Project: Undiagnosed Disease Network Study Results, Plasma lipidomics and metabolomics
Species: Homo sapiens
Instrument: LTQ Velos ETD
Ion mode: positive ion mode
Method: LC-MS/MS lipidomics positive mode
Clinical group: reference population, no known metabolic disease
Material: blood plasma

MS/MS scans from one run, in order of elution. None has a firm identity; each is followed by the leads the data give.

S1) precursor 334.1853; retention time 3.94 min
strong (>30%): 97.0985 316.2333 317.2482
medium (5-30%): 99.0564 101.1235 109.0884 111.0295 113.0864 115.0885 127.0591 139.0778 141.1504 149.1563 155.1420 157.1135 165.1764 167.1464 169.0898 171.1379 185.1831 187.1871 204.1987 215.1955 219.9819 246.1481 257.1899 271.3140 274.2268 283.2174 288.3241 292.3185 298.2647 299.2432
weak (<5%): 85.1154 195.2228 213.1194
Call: Composition C15H28NO7+; not identified further. A better scan would help confirm this. Much of the strong signal is not assigned to this ion.

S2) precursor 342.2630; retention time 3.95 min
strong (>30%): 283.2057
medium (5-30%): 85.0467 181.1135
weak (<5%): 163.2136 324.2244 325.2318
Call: Tentative composition C19H36NO4+. A better scan would help confirm this. Much of the strong signal is not assigned to this ion.

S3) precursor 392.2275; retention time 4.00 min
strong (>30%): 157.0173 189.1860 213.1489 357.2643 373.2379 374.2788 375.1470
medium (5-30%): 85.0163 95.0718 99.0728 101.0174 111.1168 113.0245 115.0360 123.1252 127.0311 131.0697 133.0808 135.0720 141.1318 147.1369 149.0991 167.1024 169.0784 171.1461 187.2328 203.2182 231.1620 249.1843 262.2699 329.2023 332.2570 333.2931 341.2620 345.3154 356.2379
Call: Tentative composition C18H34NO8+. A better scan would help confirm this.

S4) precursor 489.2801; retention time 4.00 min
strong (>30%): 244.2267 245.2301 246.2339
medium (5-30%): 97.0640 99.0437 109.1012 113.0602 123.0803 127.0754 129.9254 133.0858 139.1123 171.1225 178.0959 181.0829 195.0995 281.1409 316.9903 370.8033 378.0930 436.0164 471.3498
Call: Formula candidates: C24H45N2O4S2+ 0.10. By mass alone: 133.0858 C6H13O3+, 127.0754 C7H11O2+, 123.0803 C8H11O+, 109.1012 C8H13+, 99.0437 C5H7O2+.

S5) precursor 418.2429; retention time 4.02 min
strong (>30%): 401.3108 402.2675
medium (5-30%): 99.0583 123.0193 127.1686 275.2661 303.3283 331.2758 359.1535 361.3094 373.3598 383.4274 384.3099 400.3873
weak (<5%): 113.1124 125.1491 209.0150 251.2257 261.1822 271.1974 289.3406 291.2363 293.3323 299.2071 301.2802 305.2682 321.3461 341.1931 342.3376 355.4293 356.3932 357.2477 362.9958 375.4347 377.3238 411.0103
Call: Composition C20H36NO8+; not identified further. A better scan would help confirm this. Much of the strong signal is not assigned to this ion.

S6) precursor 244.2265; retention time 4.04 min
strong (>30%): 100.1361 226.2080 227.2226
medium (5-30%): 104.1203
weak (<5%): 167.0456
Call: Tentative composition C14H30NO2+. A better scan would help confirm this. Much of the strong signal is not assigned to this ion.

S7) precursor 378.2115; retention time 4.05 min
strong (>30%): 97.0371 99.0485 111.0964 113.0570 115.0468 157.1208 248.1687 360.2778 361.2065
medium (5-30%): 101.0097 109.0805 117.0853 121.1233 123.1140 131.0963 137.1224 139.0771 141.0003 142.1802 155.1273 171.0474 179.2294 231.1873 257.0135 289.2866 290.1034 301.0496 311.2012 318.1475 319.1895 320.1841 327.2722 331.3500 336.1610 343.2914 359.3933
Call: Tentative composition C17H32NO8+. A better scan would help confirm this. Much of the strong signal is not assigned to this ion.

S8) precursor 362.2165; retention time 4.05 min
strong (>30%): 97.0644 [C6H9O+] 99.0437 [C5H7O2+] 118.1224
medium (5-30%): 101.0594 [C5H9O2+] 109.0645 [C7H9O+] 111.0803 [C7H11O+] 113.0594 [C6H9O2+] 115.0751 [C6H11O2+] 119.1256 123.0803 [C8H11O+] 131.0703 [C6H11O3+] 141.0913 [C8H13O2+] 157.0862 [C8H13O3+] 244.2260 [C14H30NO2+] 245.2298
weak (<5%): 142.0977 191.9137 215.7825 221.1118 231.0535 232.0795 272.8353 279.6930 351.0838
Call: Composition C17H32NO7+; not identified further. A better scan would help confirm this. Confidence 0.95.
